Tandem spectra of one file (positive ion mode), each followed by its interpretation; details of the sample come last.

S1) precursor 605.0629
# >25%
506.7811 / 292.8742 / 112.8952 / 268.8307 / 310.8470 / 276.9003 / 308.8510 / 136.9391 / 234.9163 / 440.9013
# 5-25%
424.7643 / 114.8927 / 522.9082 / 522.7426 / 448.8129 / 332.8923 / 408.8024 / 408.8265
Reads as inorganic or metal-containing ion. Retention time: 0.4 min.

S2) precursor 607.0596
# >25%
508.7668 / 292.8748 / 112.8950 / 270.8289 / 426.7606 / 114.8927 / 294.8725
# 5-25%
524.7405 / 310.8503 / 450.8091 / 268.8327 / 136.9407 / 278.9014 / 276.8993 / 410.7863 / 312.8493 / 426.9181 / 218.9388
Reads as inorganic or metal-containing ion. Retention time: 0.4 min.

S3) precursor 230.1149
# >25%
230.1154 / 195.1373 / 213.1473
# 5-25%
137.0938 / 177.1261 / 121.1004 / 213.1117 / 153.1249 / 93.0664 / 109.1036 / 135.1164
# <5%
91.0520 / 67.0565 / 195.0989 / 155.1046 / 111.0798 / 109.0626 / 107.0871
Fragments with one fitting formula: 135.1164 C10H15+, 121.1004 C9H13+. Retention time: 0.4 min.

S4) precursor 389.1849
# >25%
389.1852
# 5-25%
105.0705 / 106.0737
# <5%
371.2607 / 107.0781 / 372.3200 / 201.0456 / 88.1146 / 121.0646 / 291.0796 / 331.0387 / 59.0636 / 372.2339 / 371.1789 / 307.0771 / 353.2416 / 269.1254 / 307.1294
Ion formula probably C24H25N2O3+. Retention time: 0.5 min.
Peaks: 389.1852: C24H25N2O3+ precursor; 121.0646: C8H9O+; 105.0705: C8H9+

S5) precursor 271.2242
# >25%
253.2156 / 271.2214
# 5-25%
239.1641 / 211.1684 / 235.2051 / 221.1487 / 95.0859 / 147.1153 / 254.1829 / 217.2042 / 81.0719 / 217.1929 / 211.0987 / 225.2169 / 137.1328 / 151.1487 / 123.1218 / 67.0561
Unknown. Retention time: 0.7 min.

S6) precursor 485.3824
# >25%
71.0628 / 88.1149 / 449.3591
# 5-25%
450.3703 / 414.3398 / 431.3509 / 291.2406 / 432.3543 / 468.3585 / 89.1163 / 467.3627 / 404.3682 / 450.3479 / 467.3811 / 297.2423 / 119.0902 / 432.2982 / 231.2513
Losses from the precursor: NH3 to 468.3585, 3 H2O to 431.3509. Retention time: 0.8 min.

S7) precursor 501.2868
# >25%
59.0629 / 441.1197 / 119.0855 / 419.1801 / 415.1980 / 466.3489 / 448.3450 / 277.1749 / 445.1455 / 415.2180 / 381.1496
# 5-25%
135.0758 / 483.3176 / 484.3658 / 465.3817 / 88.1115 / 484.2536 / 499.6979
Fragments with one fitting formula: 119.0855 C9H11+, 88.1115 C5H14N+. Retention time: 1.0 min.

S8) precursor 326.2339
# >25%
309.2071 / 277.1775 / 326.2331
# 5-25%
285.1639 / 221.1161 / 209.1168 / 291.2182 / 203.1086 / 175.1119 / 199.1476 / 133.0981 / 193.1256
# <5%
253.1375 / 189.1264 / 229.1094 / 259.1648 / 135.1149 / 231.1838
Ion formula probably C18H32NO4+. This spectrum alone may not be enough to confirm it. Retention time: 1.1 min.
Peaks: 326.2331: C18H32NO4+ precursor; 309.2071: C18H29O4+ (NH3 lost); 209.1168: C12H17O3+; 199.1476: C15H19+; 175.1119: C12H15O+

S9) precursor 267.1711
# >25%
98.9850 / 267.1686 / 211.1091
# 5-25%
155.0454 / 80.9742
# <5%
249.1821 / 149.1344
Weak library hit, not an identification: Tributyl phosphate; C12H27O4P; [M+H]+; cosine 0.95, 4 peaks. Ranked ion formulas (unconfirmed): C12H28O4P+ (62% of fragment height). Losses from the precursor: C4H8 to 211.1091. Retention time: 1.1 min.

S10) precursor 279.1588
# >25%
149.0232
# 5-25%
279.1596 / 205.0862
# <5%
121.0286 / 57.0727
C16H23O4+; most likely C16H22O4 as [M+H]+. No structure assigned. Likely class: Benzene and substituted derivatives. Retention time: 1.1 min.
Peaks: 279.1596: C16H23O4+ precursor; 205.0862: C12H13O3+ (C4H10O lost); 149.0232: C8H5O3+; 121.0286: C7H5O2+
Chance of each structure for C16H22O4 [M+H]+: Dibutyl phthalate, CCCCOC(=O)c1ccccc1C(=O)OCCCC 30%; Butyl isobutyl phthalate, CCCCOC(=O)c1ccccc1C(=O)OCC(C)C 8%; Diisobutyl phthalate, CC(C)COC(=O)c1ccccc1C(=O)OCC(C)C 8%; Octyl hydrogen phthalate, CCCCCCCCOC(=O)c1ccccc1C(=O)O 5%; 1-O-ethyl 2-O-(2-ethylbutyl) benzene-1,2-dicarboxylate, CCOC(=O)c1ccccc1C(=O)OCC(CC)CC (in silico) 3%; none of these 46%

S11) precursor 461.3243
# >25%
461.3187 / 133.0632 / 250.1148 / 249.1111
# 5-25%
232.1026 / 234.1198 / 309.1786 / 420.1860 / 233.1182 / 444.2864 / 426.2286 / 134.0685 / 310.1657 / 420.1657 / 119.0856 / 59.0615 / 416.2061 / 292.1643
Fragments with one fitting formula: 119.0856 C9H11+. Retention time: 1.2 min.

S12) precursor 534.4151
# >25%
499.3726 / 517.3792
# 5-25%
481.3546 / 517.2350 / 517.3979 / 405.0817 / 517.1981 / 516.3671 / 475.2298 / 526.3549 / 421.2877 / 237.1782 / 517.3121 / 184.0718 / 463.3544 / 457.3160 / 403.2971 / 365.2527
Ion formula probably C32H56NO5+. Retention time: 1.3 min.

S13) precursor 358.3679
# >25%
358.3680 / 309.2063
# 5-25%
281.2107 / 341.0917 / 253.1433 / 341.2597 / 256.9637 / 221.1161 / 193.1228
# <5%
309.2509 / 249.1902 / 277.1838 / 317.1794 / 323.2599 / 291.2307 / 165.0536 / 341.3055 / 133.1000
Ion formula probably C22H48NO2+. This spectrum alone may not be enough to confirm it. Retention time: 1.4 min.

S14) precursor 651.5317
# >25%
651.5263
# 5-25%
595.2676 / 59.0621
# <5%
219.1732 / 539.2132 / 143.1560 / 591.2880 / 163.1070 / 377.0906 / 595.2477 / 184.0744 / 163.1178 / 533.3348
Ion formula C38H71N2O6+; adduct and structure open. This ion alone may not settle the call. Retention time: 2.0 min.

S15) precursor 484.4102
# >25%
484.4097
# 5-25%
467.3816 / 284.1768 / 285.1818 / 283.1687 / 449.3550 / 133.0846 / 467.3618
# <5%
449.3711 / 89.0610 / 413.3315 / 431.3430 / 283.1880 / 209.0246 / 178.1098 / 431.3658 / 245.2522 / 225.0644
Ion formula probably C25H56NO7+. What was isolated is the M+2 isotope of that ion. Retention time: 2.0 min.

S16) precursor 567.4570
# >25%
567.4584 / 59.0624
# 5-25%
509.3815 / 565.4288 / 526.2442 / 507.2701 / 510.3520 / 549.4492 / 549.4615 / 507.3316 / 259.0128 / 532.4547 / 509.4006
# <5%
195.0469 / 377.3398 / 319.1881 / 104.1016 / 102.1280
Losses from the precursor: H2O to 549.4492. Fragments with one fitting formula: 102.1280 C6H16N+. Retention time: 2.0 min.

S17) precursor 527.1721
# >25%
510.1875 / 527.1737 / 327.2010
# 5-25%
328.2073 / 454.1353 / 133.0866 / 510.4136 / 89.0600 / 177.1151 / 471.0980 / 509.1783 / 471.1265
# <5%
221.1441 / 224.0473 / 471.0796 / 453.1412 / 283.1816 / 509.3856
Fragments with one fitting formula: 133.0866 C6H13O3+, 89.0600 C4H9O2+. Commonly read as 133.0866 (polyethylene glycol unit), though other structures fit. Retention time: 2.1 min.

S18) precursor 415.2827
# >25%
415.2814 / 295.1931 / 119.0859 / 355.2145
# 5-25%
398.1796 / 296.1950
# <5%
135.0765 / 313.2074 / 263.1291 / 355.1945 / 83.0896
Ion formula probably C21H44KO5+. This ion alone may not settle the call. Retention time: 2.2 min.

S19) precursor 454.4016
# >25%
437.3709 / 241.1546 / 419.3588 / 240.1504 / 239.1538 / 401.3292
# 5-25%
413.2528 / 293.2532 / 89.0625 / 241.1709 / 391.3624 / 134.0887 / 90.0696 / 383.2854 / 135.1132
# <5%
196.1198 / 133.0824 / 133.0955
Ion formula probably C24H54NO6+. What was isolated is the M+2 isotope of that ion. Retention time: 2.6 min.

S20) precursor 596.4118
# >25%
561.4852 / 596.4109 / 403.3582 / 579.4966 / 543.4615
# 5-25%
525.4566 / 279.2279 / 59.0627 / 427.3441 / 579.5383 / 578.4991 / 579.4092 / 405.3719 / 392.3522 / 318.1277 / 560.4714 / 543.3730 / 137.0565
Ion formula probably C33H58NO8+. Retention time: 2.9 min.

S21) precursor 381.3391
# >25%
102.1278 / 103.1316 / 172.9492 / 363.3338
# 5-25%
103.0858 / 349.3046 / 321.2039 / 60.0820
Fragments with one fitting formula: 103.0858 C4H11N2O+, 102.1278 C6H16N+. Retention time: 3.0 min.

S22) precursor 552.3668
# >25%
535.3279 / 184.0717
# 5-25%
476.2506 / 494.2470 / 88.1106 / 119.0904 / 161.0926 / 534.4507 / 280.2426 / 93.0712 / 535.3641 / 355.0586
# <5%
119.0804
Ion formula probably C27H55NO8P+. Retention time: 3.1 min.

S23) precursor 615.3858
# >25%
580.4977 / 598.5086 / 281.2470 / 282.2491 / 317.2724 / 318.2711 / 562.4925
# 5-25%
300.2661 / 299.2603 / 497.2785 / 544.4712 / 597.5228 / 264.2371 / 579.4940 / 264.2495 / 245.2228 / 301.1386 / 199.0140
Ion formula C34H56NaO8+; adduct and structure open. This ion alone may not settle the call. Retention time: 3.2 min.

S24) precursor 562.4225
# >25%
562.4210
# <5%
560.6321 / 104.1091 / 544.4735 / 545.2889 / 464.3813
Ion formula probably C30H61NO6P+. Retention time: 3.2 min.

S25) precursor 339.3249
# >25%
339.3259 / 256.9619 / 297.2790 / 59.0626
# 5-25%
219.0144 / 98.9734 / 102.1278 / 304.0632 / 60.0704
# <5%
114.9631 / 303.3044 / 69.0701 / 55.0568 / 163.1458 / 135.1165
Losses from the precursor: C3H6 to 297.2790. Fragments with one fitting formula: 135.1165 C10H15+, 102.1278 C6H16N+, 69.0701 C5H9+. Retention time: 3.4 min.

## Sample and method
This injection: method: positive mode QTOF; run type: pooled QC
Project: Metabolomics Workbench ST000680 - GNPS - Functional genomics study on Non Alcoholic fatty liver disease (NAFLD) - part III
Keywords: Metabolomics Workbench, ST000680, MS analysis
